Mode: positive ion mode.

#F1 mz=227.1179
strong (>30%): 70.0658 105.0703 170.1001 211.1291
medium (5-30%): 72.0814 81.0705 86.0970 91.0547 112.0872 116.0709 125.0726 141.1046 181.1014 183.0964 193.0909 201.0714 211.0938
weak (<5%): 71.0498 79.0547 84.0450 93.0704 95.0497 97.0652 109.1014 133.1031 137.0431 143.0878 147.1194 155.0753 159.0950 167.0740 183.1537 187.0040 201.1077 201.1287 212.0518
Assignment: Ion formula probably C14H15N2O+. RT 8.2 min.
Peaks:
  m/z 70.0658 C4H8N+ loss of C10H7NO
  m/z 72.0814 C4H10N+ loss of C10H5NO
  m/z 79.0547 C6H7+ loss of C8H8N2O
  m/z 81.0705 C6H9+ loss of C8H6N2O
  m/z 84.0450 C4H6NO+ loss of C10H9N
  m/z 91.0547 C7H7+ loss of C7H8N2O
  m/z 97.0652 C6H9O+ loss of C8H6N2
  m/z 105.0703 C8H9+ loss of C6H6N2O

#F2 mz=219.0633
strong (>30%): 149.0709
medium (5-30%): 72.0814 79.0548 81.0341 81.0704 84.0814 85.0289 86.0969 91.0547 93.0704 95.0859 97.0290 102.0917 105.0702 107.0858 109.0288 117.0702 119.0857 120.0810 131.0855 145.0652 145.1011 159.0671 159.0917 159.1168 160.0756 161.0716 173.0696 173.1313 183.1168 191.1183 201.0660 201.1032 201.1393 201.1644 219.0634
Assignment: Small ions: 131.0855 C10H11+, 119.0857 C9H11+, 117.0702 C9H9+, 109.0288 C6H5O2+, 107.0858 C8H11+, 105.0702 C8H9+, 102.0917 C5H12NO+, 97.0290 C5H5O2+, 95.0859 C7H11+, 93.0704 C7H9+, 91.0547 C7H7+, 86.0969 C5H12N+, 85.0289 C4H5O2+, 84.0814 C5H10N+, 81.0704 C6H9+, 81.0341 C5H5O+, 79.0548 C6H7+. Commonly read as 86.0969 (leucine or isoleucine immonium), though other structures fit. Formula: undetermined. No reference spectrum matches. RT 8.2 min.

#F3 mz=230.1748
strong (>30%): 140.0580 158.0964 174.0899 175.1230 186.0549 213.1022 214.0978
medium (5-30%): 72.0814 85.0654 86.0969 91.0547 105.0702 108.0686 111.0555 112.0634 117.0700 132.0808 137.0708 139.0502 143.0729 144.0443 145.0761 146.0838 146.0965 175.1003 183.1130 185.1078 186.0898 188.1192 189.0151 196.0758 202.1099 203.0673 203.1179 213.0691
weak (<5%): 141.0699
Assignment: Ion formula probably C12H24NO3+. This scan alone may not settle the call. Some main peaks are unassigned, so the spectrum may be mixed. RT 8.7 min.

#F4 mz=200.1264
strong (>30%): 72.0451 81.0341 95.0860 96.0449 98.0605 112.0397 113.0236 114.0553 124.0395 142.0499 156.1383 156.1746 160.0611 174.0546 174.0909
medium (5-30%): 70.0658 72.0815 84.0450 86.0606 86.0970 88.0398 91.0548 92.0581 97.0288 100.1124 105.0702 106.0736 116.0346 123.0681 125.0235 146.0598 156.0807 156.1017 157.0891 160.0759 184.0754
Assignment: Small ions: 156.1383 C9H18NO+, 156.1017 C8H14NO2+, 142.0499 C6H8NO3+, 113.0236 C5H5O3+, 100.1124 C6H14N+, 86.0970 C5H12N+. Formula: undetermined. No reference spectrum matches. RT 8.2 min.

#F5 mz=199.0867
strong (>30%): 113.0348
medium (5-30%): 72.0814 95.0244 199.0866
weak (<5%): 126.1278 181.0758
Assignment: Ion formula C12H11N2O+; adduct and structure open. This ion alone may not settle the call. Some main peaks are unassigned, so the spectrum may be mixed. RT 8.6 min.

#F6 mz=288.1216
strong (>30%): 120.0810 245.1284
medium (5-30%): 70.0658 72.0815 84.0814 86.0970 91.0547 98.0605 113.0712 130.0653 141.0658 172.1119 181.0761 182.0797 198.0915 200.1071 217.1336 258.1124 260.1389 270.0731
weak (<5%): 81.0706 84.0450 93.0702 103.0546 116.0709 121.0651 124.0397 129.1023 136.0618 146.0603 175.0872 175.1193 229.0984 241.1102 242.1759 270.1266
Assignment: Neutral losses: CH2O to 258.1124. Small ions: 172.1119 C12H14N+, 141.0658 C6H9N2O2+, 130.0653 C9H8N+, 120.0810 C8H10N+, 113.0712 C5H9N2O+, 98.0605 C5H8NO+, 91.0547 C7H7+, 86.0970 C5H12N+, 84.0814 C5H10N+. Commonly read as 120.0810 (phenylalanine immonium), though other structures fit. Formula: undetermined. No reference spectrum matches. RT 8.0 min.

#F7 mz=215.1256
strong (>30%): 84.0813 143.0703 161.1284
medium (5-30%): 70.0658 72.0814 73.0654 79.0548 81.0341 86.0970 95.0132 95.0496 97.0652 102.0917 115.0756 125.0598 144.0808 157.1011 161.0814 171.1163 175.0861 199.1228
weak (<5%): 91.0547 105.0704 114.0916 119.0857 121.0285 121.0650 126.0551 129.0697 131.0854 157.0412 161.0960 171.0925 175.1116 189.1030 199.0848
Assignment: Small ions: 161.1284 C7H17N2O2+, 143.0703 C7H11O3+, 86.0970 C5H12N+, 84.0813 C5H10N+, 73.0654 C4H9O+, 72.0814 C4H10N+. Commonly read as 84.0813 (lysine or pipecolate immonium), though other structures fit. Formula: undetermined. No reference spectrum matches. RT 8.2 min.

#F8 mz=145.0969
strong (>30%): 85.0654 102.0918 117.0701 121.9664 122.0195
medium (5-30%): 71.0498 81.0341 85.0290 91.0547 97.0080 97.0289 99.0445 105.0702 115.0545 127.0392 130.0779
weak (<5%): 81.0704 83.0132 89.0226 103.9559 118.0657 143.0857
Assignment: Neutral losses: HNCO to 102.0918. Small ions: 102.0918 C5H12NO+, 99.0445 C5H7O2+, 85.0654 C5H9O+, 85.0290 C4H5O2+. Formula: undetermined. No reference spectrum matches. RT 8.6 min.

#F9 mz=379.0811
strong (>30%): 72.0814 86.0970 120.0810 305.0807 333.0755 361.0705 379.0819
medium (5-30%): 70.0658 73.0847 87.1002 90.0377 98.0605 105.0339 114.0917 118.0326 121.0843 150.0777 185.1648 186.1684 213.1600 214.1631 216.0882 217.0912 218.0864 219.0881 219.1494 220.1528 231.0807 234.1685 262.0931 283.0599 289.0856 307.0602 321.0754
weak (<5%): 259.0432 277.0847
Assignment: Neutral losses: H2O to 361.0705, CH2O2 to 333.0755, C2H2O3 to 305.0807. Small ions: 150.0777 C6H8N5+, 120.0810 C8H10N+, 114.0917 C6H12NO+, 98.0605 C5H8NO+, 86.0970 C5H12N+, 72.0814 C4H10N+. Commonly read as 120.0810 (phenylalanine immonium), 86.0970 (leucine or isoleucine immonium), though other structures fit. Tentative formulas, best first: C13H19N2O9S+ 0.09. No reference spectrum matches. RT 8.3 min.

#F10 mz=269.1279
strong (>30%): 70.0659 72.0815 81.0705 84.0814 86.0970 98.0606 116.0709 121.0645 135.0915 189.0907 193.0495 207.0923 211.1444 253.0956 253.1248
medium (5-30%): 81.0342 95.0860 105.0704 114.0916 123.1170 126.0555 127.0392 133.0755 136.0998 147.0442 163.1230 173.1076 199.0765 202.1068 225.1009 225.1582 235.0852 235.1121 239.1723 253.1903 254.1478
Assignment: Small ions: 173.1076 C11H13N2+, 163.1230 C10H15N2+, 135.0915 C8H11N2+, 126.0555 C6H8NO2+, 123.1170 C9H15+, 121.0645 C8H9O+, 116.0709 C5H10NO2+, 114.0916 C6H12NO+, 105.0704 C8H9+, 98.0606 C5H8NO+, 95.0860 C7H11+, 86.0970 C5H12N+, 84.0814 C5H10N+, 81.0705 C6H9+. Commonly read as 86.0970 (leucine or isoleucine immonium), 84.0814 (lysine or pipecolate immonium), though other structures fit. Formula: undetermined. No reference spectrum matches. RT 8.1 min.

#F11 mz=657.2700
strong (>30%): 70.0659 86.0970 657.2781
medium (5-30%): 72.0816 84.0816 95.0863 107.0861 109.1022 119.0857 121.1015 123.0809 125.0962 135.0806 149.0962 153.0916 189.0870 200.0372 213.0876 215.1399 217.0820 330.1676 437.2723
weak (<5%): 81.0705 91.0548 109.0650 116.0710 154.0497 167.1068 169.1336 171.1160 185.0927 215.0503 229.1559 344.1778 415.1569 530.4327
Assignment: Small ions: 169.1336 C9H17N2O+, 154.0497 C7H8NO3+, 153.0916 C9H13O2+, 149.0962 C10H13O+, 135.0806 C9H11O+, 125.0962 C8H13O+, 123.0809 C8H11O+, 121.1015 C9H13+, 119.0857 C9H11+, 116.0710 C5H10NO2+, 109.0650 C7H9O+, 107.0861 C8H11+, 91.0548 C7H7+, 86.0970 C5H12N+, 81.0705 C6H9+. Commonly read as 86.0970 (leucine or isoleucine immonium), though other structures fit. Formula: undetermined. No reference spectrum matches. RT 8.2 min.

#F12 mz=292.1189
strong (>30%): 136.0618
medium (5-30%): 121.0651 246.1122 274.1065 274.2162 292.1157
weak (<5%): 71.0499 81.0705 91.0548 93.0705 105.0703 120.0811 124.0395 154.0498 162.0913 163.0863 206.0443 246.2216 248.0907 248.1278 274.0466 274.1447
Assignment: Small ions: 136.0618 C5H6N5+, 121.0651 C8H9O+. Commonly read as 136.0618 (protonated adenine), though other structures fit. Tentative formulas, best first: C16H14N5O+ 0.16. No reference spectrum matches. RT 8.8 min.

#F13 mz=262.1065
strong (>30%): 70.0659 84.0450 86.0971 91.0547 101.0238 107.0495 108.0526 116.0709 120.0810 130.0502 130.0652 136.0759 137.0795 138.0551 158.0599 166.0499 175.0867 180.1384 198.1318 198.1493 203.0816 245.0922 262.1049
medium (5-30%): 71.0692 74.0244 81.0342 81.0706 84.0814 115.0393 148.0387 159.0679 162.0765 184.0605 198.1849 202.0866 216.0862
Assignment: Neutral losses: C2H4O2 to 202.0866, C6H6 to 184.0605, C5H8O4 to 130.0652. Small ions: 162.0765 C6H12NO4+, 158.0599 C10H8NO+, 138.0551 C7H8NO2+, 136.0759 C8H10NO+, 130.0652 C9H8N+, 130.0502 C5H8NO3+, 120.0810 C8H10N+, 116.0709 C5H10NO2+, 115.0393 C5H7O3+, 107.0495 C7H7O+, 101.0238 C4H5O3+, 91.0547 C7H7+, 86.0971 C5H12N+, 84.0814 C5H10N+, 84.0450 C4H6NO+. Commonly read as 136.0759 (tyrosine immonium), 130.0652 (indole methylene), 120.0810 (phenylalanine immonium), though other structures fit. Formula: undetermined. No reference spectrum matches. RT 8.0 min.

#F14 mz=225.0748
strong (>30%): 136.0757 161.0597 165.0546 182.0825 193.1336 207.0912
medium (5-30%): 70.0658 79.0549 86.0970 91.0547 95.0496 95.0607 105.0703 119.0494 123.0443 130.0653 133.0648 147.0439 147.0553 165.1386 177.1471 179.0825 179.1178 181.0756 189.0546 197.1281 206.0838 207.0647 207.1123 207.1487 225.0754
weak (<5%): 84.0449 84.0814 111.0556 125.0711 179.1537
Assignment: Neutral losses: H2O to 207.0647, 2 H2O to 189.0546, C2H4O2 to 165.0546, CH2O2 + H2O to 161.0597. Small ions: 130.0653 C9H8N+, 123.0443 C7H7O2+, 105.0703 C8H9+, 95.0607 C5H7N2+, 95.0496 C6H7O+, 91.0547 C7H7+, 79.0549 C6H7+. Commonly read as 91.0547 (benzyl or tropylium), though other structures fit. Formula: undetermined. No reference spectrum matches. RT 8.0 min.

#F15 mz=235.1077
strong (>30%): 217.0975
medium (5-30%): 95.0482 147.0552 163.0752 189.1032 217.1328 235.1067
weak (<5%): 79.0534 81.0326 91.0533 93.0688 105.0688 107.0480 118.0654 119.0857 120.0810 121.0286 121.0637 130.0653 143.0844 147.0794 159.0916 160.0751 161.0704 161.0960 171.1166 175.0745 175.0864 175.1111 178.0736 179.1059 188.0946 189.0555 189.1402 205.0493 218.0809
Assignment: Ion C12H15N2O3+, likely [M+H]+ of C12H14N2O3; structure open. RT 8.3 min.
Peaks:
  m/z 121.0286 C7H5O2+ loss of C5H10N2O
  m/z 147.0552 C8H7N2O+ loss of C4H8O2
  m/z 163.0752 C10H11O2+ loss of C2H4N2O
  m/z 189.1032 C11H13N2O+ loss of CH2O2
  m/z 217.0975 C12H13N2O2+ loss of H2O
  m/z 235.1067 C12H15N2O3+ (precursor)

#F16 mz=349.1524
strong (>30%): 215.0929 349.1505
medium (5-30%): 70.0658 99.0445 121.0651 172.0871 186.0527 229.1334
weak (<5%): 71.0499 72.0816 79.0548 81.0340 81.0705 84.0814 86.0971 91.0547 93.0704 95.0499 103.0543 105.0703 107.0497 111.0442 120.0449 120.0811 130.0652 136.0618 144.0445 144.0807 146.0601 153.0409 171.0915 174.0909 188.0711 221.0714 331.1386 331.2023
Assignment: Small ions: 172.0871 C10H10N3+, 144.0807 C10H10N+, 136.0618 C5H6N5+, 130.0652 C9H8N+, 121.0651 C8H9O+, 105.0703 C8H9+, 99.0445 C5H7O2+, 93.0704 C7H9+, 91.0547 C7H7+, 81.0340 C5H5O+. Formula: undetermined. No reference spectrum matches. RT 8.5 min.

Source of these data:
Mass spectrometer: Q Exactive
Study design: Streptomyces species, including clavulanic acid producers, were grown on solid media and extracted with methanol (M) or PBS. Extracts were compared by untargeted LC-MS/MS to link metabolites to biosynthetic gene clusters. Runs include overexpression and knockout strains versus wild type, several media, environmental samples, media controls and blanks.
Medium: MYM
Extract: methanol
Run type: medium control
Title: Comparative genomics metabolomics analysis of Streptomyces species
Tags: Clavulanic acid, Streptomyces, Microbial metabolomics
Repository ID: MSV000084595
